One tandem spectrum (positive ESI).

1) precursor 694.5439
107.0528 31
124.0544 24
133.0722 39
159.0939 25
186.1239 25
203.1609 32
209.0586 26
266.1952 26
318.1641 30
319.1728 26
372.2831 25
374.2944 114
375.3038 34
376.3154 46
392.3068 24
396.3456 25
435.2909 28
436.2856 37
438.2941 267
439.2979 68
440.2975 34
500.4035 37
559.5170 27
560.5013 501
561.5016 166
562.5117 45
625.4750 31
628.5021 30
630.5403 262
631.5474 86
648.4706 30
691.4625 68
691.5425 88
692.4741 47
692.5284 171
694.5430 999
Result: Likely inorganic or metal-containing ion. Eluted at 10.6 min.

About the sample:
Sample origin: Sarcophyton glaucum
Acquired on: maXis
Preparation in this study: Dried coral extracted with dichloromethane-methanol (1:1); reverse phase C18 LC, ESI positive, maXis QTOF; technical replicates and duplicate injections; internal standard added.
Strain: S. glaucum clade F
Extract: dichloromethane-methanol (1:1)
Method: C18 reverse phase, ESI positive, maXis
Setting: Neco Channel
Material: soft coral crude extract
Latitude and longitude as deposited: 7.21 N, 134.38 E
Data set: Sarcophyton coral samples from Palau
